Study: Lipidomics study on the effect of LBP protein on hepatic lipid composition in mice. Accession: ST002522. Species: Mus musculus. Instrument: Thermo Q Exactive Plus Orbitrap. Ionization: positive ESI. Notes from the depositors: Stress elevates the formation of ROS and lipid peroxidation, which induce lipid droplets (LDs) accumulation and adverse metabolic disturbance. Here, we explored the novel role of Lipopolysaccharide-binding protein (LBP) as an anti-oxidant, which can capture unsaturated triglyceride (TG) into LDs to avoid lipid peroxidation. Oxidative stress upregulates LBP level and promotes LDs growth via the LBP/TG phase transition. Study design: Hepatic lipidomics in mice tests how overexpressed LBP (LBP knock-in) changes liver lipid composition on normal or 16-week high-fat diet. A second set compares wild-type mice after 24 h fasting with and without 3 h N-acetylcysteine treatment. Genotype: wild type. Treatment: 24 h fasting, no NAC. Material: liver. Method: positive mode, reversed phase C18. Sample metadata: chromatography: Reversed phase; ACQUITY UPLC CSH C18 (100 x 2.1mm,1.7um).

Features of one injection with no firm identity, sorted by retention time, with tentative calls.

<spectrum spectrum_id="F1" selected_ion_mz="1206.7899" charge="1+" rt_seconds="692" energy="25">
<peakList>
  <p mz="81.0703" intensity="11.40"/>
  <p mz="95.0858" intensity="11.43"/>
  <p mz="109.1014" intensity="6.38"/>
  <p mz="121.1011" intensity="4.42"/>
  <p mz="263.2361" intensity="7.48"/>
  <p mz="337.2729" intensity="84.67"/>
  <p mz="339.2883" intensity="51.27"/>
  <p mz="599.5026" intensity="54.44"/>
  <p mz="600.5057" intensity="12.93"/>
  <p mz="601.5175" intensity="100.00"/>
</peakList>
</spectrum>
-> Ion formula probably C63H118NO16P2+. Some main peaks are unassigned, so the spectrum may be mixed.

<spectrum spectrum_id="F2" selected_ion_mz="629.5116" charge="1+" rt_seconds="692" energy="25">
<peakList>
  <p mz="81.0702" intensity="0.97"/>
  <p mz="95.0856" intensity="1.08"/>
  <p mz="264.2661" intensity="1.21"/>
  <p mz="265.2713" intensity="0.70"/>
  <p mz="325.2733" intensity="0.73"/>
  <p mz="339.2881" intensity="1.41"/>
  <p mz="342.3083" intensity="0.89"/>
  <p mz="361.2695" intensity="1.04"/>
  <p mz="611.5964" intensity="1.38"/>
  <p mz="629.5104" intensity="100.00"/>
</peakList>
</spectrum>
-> Ion formula C38H70NaO5+; adduct and structure open. Another ion of the same compound would help confirm this.

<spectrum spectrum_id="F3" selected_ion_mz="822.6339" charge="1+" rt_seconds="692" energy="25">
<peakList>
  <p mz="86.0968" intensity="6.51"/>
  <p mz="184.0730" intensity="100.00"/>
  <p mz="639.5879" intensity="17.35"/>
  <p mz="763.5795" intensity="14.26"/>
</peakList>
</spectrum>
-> Tentatively the lipid PC O-40:5 (C48H88NO7P, [M+H]+). Estimated probability 0.56.
Fragment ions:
- 86.0968 C5H12N+
- 184.0730 C5H15NO4P+

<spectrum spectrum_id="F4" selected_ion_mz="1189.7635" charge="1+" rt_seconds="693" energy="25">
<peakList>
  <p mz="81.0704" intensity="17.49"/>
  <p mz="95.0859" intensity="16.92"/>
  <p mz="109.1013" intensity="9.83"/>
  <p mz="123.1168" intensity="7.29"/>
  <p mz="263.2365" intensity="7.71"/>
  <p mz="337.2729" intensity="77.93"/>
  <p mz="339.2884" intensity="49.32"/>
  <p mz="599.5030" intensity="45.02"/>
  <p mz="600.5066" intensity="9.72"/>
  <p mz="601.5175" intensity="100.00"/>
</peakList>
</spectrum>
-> Ion formula probably C63H115O16P2+.

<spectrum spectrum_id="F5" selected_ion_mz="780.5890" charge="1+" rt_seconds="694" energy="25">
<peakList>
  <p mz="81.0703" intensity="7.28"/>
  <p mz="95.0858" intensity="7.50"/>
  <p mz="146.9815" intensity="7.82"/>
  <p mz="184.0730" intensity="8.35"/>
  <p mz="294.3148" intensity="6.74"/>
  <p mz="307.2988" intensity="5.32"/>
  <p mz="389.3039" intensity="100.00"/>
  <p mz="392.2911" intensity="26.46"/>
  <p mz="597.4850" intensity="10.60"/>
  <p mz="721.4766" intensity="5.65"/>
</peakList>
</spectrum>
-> Ion formula C45H83NO7P+; adduct and structure open.

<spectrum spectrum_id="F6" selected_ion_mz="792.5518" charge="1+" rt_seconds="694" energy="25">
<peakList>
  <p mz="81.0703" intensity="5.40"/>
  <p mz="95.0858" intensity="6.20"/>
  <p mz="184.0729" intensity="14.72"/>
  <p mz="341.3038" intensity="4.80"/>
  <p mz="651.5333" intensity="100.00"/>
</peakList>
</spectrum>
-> Ion formula C45H79NO8P+; adduct and structure open.

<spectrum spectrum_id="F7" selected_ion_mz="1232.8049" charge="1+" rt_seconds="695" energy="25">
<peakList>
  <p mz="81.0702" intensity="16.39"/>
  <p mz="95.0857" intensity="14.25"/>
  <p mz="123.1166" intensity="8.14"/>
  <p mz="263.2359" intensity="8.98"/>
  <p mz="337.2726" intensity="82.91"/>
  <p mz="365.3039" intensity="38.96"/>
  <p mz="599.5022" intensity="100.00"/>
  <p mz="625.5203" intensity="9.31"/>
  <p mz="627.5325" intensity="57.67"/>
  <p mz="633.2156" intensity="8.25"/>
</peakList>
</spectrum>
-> Low-mass fragments fit 123.1166 C9H15+, 95.0857 C7H11+, 81.0702 C6H9+. No formula scored well. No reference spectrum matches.

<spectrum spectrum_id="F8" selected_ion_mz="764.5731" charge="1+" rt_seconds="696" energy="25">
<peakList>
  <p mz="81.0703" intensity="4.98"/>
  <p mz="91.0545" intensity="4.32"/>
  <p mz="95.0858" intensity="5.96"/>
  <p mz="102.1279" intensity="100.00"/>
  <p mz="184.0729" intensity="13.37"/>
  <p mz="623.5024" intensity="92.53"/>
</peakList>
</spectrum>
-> Low-mass fragments fit 102.1279 C6H16N+, 95.0858 C7H11+. No formula scored well. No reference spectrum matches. The spectrum may be mixed.

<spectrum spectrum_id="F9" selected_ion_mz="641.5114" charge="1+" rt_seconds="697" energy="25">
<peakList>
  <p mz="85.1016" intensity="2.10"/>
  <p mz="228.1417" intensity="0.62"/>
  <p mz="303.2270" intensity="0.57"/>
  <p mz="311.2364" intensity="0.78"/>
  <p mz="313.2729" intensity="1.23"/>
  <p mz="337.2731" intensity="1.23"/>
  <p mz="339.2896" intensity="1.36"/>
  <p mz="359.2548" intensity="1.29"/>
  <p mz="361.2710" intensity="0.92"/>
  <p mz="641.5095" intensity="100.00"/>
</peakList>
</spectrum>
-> Ion C39H70NaO5+, likely [M+Na]+ of C39H70O5; structure open. This scan alone may not settle the call. Estimated probability 0.90.
Fragment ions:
- 85.1016 C6H13+
- 339.2896 C21H39O3+
- 359.2548 C21H36NaO3+
- 361.2710 C21H38NaO3+
- 641.5095 precursor

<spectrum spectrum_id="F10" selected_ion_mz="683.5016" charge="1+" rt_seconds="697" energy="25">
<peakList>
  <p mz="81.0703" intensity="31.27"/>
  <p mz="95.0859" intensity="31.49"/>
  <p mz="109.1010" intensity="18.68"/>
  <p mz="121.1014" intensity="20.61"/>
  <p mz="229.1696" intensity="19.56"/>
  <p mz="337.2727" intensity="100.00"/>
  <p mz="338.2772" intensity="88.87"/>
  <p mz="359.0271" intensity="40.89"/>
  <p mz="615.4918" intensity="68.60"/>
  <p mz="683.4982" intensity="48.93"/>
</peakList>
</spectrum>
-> Ion formula probably C41H72KO5+. Another ion of the same compound would help confirm this.

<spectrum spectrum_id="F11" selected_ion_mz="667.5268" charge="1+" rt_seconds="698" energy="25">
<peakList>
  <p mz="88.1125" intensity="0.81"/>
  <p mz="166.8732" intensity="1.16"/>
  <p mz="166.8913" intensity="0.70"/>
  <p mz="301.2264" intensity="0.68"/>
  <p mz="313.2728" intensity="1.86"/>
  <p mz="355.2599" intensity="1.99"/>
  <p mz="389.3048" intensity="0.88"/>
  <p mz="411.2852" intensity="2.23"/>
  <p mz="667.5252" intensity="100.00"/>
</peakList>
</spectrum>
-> Ion formula probably C41H72NaO5+. This scan alone may not settle the call.

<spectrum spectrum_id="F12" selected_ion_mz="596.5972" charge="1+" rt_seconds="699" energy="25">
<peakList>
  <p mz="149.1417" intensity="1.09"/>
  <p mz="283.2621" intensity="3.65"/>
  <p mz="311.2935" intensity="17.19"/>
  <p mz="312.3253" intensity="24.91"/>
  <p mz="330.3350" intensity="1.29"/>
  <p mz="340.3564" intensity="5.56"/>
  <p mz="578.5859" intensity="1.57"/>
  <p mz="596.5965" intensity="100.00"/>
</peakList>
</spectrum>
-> Ion formula C38H78NO3+; adduct and structure open. This scan alone may not settle the call.

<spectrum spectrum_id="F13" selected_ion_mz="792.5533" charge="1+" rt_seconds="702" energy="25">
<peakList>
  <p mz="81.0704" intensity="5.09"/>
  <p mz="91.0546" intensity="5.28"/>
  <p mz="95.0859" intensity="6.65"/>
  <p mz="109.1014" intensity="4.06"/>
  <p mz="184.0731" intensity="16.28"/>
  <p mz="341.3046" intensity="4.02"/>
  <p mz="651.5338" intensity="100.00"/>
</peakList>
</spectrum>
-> Ion formula C45H79NO8P+; adduct and structure open.

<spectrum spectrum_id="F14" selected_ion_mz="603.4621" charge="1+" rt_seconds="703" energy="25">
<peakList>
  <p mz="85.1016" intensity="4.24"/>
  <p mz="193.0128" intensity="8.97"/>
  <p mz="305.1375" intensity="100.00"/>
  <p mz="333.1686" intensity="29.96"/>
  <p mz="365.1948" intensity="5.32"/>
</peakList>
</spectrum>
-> Ion formula C37H63O6+; adduct and structure open.

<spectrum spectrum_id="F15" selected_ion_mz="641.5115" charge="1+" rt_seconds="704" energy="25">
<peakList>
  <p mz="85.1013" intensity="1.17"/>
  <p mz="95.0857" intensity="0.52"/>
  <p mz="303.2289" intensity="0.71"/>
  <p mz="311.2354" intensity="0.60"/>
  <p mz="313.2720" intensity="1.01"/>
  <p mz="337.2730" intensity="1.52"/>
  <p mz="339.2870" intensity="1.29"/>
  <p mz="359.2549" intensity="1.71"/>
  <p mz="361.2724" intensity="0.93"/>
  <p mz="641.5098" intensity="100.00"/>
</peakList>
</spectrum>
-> Ion C39H70NaO5+, likely [M+Na]+ of C39H70O5; structure open. This scan alone may not settle the call. Estimated probability 0.90.
Fragment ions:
- 85.1013 C6H13+
- 95.0857 C7H11+
- 303.2289 C18H32NaO2+
- 311.2354 C20H32NaO+
- 339.2870 C19H40NaO3+
- 359.2549 C21H36NaO3+
- 361.2724 C21H38NaO3+
- 641.5098 precursor
